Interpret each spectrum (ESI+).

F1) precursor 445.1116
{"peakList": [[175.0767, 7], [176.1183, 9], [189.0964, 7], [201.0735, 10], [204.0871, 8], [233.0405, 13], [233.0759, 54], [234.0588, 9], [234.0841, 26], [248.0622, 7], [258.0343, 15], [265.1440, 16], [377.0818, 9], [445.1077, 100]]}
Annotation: Best ion formula, uncertain: C20H22NaO10+. This ion alone may not settle the call. Confidence 0.78. Eluted at 121 s.
Peak formulas, by exact mass: 445.1077 C20H22NaO10+ (precursor); 377.0818 C16H18NaO9+; 201.0735 C7H14NaO5+; 175.0767 C11H11O2+

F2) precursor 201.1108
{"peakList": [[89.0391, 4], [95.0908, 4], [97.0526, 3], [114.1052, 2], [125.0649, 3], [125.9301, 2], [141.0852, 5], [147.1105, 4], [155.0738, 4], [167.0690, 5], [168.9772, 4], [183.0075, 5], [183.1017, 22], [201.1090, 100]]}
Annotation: Precursor loses H2O to 183.1017. Candidate ion formulas, none certain: C10H17O4+ 0.77. If right, neutral C10H16O4, [M+H]+. If C10H17O4+: main product ions: 183.1017 C10H15O3+, 167.0690 C9H11O3+, 89.0391 C7H5+. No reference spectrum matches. Eluted at 122 s.

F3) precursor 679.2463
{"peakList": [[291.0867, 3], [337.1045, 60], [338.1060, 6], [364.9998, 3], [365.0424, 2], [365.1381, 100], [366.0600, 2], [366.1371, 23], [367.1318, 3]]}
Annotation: Best ion formula, uncertain: C35H35N8O5S+. A better scan would help confirm this. Confidence 0.63. Eluted at 122 s.
Candidates for C35H34N8O5S [M+H]+, with the chance of each: [C-]#[N+]C(=Cc1cc2c(s1)-c1ccc(N(C)CCOC(=O)NCc3ccc(COc4nc(N)nc5nc[nH]c45)cc3)cc1C2(C)C)C(=O)OC, p=21%; COC(=O)C(C#N)=Cc1cc2c(s1)-c1ccc(N(C)CCOC(=O)NCc3ccc(COc4nc(N)nc5nc[nH]c45)cc3)cc1C2(C)C, p=6%; not listed, p=73%

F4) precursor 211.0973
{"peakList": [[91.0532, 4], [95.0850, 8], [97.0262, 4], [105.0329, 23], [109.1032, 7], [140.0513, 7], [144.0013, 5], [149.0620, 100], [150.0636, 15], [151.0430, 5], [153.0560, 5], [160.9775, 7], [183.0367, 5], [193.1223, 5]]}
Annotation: Composition C11H15O4+; not identified further. A better scan would help confirm this. Some main peaks are unassigned, so the spectrum may be mixed. Eluted at 124 s.

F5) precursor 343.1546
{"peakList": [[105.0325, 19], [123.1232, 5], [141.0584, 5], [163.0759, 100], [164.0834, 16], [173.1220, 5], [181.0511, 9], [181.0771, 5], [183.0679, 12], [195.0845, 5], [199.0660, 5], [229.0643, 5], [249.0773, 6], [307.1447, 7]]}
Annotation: Tentatively Di(propylene glycol) dibenzoate, CC(COCC(C)OC(=O)c1ccccc1)OC(=O)c1ccccc1 (C20H22O5, [M+H]+). Confidence 0.61. Eluted at 124 s.
Candidates for C20H22O5 [M+H]+, with the chance of each: Di(propylene glycol) dibenzoate, CC(COCC(C)OC(=O)c1ccccc1)OC(=O)c1ccccc1, p=61%; 2-(2-benzoyloxypropoxy)propyl benzoate, CC(COC(=O)c1ccccc1)OCC(C)OC(=O)c1ccccc1, p=9%; 3-(3-benzoyloxypropoxy)propyl benzoate, O=C(OCCCOCCCOC(=O)c1ccccc1)c1ccccc1, p=6%; not listed, p=24%
Peak formulas, by exact mass: 249.0773 C13H13O5+; 229.0643 C17H9O+; 181.0511 C9H9O4+; 163.0759 C10H11O2+; 105.0325 C7H5O+

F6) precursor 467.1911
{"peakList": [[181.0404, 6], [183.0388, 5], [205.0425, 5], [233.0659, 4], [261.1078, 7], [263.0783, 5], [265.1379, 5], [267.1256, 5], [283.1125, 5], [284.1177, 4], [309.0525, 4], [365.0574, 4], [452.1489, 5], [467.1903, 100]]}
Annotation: Candidate ion formulas, none certain: C24H27N4O6+ 0.60. If right, neutral C24H26N4O6, [M+H]+. If C24H27N4O6+: fragment formulas: 284.1177 C19H14N3+, 283.1125 C21H15O+, 263.0783 C11H11N4O4+, 261.1078 C10H17N2O6+, 233.0659 C10H9N4O3+, 183.0388 C7H7N2O4+. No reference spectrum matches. Eluted at 125 s.

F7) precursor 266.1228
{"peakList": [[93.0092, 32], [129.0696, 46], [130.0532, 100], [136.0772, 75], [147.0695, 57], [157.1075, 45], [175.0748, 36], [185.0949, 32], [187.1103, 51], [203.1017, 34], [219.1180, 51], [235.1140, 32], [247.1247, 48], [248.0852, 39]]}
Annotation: No confident formula. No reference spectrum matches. Eluted at 126 s.

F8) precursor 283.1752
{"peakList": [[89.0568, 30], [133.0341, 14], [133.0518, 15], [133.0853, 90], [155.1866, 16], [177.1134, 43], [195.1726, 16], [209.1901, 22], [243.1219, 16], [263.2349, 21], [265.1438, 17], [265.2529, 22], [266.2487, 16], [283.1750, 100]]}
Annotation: Tentatively Hexaethylene glycol, OCCOCCOCCOCCOCCOCCO (C12H26O7, [M+H]+). Some main peaks are unassigned, so the spectrum may be mixed. Eluted at 126 s.

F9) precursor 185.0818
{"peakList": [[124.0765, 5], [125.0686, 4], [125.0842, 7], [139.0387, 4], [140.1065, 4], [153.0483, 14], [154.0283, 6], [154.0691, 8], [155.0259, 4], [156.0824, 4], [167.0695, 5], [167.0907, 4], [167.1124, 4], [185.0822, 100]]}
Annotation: Composition C9H13O4+; not identified further. A better scan would help confirm this. Eluted at 127 s.

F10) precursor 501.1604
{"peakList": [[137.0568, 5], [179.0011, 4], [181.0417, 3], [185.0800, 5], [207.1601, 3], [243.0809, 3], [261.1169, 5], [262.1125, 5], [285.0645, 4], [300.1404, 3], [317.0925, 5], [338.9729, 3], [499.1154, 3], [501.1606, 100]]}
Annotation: Best ion formula, uncertain: C20H30NaO13+. This ion alone may not settle the call. Confidence 0.67. Eluted at 129 s.
Peak formulas, by exact mass: 501.1606 C20H30NaO13+ (precursor); 207.1601 C10H23O4+; 137.0568 C6H10NaO2+

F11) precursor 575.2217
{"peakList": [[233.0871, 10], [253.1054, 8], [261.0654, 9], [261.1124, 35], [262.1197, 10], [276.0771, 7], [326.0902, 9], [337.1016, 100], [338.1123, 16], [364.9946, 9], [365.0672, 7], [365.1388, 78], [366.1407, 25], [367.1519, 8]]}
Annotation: C31H36NaO9+; most likely C31H36O9 as [M+Na]+. No structure assigned. A better scan would help confirm this. Confidence 0.74. Eluted at 129 s.
Peak formulas, by exact mass: 337.1016 C18H18NaO5+

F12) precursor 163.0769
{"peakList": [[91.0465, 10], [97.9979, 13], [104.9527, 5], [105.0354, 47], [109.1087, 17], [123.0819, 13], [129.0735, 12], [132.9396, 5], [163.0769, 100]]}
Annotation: Best ion formula, uncertain: C10H11O2+. A better scan would help confirm this. Eluted at 129 s.

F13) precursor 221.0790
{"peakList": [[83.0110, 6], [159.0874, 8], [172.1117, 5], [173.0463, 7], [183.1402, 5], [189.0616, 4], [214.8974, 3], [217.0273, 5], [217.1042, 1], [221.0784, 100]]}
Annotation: Best ion formula, uncertain: C10H14NaO4+. This ion alone may not settle the call. Eluted at 130 s.

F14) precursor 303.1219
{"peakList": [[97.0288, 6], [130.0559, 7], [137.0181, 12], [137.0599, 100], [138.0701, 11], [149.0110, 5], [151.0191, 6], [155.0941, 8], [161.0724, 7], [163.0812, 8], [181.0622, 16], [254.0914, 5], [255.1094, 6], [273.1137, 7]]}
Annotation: Best ion formula, uncertain: C17H19O5+. Confidence 0.57. Eluted at 131 s.
Peak formulas, by exact mass: 273.1137 C16H17O4+; 137.0599 C8H9O2+; 97.0288 C5H5O2+

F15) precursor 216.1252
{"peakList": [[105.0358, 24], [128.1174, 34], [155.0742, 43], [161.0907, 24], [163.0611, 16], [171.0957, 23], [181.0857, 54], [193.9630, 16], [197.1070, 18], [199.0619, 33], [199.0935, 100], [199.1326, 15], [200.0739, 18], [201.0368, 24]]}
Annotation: No confident formula. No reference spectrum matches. Eluted at 133 s.

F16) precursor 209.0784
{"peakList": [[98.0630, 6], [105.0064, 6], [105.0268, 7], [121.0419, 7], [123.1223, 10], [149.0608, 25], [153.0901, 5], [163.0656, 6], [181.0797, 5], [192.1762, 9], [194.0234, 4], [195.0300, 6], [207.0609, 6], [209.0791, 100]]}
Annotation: Best ion formula, uncertain: C11H13O4+. A better scan would help confirm this. Eluted at 133 s.

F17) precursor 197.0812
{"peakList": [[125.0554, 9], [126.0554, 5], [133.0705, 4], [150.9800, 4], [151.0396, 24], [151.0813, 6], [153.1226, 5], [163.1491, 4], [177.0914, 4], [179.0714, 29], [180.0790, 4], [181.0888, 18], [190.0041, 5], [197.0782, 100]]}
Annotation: Precursor loses H2O to 179.0714, C2H6O to 151.0396. No confident formula. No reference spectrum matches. Eluted at 133 s.

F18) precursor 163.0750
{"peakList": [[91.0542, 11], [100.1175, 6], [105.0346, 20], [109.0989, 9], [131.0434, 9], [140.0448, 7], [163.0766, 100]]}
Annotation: C10H11O2+; most likely C10H10O2 as [M+H]+. No structure assigned. Eluted at 133 s.

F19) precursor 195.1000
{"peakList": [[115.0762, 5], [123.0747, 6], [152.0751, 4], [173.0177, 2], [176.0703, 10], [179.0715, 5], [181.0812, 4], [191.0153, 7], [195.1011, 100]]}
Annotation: Best ion formula, uncertain: C11H15O3+. A better scan would help confirm this. Eluted at 136 s.

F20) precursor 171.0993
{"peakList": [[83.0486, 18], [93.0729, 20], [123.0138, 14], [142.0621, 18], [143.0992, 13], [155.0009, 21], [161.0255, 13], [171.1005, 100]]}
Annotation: Best ion formula, uncertain: C9H15O3+. A better scan would help confirm this. Eluted at 138 s.

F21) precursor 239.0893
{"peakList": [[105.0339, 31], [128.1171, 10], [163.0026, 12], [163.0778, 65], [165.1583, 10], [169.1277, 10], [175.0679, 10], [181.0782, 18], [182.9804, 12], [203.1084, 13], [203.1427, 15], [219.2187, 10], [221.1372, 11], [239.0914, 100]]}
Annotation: Best ion formula, uncertain: C12H15O5+. A better scan would help confirm this. Some main peaks are unassigned, so the spectrum may be mixed. Eluted at 138 s.

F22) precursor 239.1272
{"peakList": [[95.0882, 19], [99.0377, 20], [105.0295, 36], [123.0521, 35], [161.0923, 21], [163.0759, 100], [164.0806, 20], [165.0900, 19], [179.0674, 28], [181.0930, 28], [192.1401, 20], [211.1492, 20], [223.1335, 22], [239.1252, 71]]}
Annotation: Composition C13H19O4+; not identified further. A better scan would help confirm this. Eluted at 140 s.

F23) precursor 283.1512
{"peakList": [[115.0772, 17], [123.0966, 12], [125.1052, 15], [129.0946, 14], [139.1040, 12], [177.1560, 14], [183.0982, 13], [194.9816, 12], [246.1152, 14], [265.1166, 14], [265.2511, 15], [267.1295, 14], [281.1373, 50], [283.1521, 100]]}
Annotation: Best ion formula, uncertain: C15H23O5+. A better scan would help confirm this. Eluted at 140 s.

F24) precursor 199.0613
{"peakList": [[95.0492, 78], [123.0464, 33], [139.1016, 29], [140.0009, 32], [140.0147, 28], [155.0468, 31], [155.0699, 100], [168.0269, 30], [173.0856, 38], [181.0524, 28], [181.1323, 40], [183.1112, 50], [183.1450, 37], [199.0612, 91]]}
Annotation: Composition C9H11O5+; not identified further. A better scan would help confirm this. Some main peaks are unassigned, so the spectrum may be mixed. Eluted at 140 s.

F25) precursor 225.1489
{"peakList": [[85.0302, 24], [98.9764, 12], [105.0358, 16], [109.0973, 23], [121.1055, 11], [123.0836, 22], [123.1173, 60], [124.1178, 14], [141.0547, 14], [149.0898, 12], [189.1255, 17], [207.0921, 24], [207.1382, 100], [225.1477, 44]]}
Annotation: Best ion formula, uncertain: C13H21O3+. Eluted at 141 s.

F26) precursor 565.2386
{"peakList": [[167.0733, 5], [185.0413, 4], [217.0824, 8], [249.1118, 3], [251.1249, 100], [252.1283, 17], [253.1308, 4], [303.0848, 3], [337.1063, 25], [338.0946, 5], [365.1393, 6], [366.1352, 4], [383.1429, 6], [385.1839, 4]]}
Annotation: Best ion formula, uncertain: C30H38NaO9+. Confidence 0.57. Eluted at 142 s.
Peak formulas, by exact mass: 383.1429 C20H24NaO6+; 251.1249 C12H20NaO4+; 217.0824 C11H14NaO3+; 185.0413 C6H10NaO5+

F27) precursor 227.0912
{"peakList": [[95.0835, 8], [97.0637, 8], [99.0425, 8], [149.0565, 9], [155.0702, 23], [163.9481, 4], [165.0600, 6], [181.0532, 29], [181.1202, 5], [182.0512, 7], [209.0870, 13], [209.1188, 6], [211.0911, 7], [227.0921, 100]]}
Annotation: Best ion formula, uncertain: C11H15O5+. A better scan would help confirm this. Eluted at 143 s.

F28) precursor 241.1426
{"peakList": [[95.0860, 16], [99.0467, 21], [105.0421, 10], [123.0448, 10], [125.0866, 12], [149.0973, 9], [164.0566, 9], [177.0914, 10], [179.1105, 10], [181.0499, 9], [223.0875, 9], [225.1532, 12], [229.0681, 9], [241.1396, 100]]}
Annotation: Precursor loses C6H10O4 to 95.0860. By mass alone: 95.0860 C7H11+. No confident formula. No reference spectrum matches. Eluted at 144 s.

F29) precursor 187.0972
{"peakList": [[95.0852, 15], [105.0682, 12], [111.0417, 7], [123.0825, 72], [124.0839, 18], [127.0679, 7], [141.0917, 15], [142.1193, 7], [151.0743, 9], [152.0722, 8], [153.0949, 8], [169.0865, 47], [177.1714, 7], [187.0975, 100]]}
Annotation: Composition C9H15O4+; not identified further. A better scan would help confirm this. Eluted at 145 s.

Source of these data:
Sample origin: Homo sapiens
Mass spectrometer: maXis
Sample metadata: extract: 80% methanol; material: skin swab; treatment: decomposition of donor body outdoors; method: reverse phase C18, positive ESI, maXis II; clinical group: deceased
Project: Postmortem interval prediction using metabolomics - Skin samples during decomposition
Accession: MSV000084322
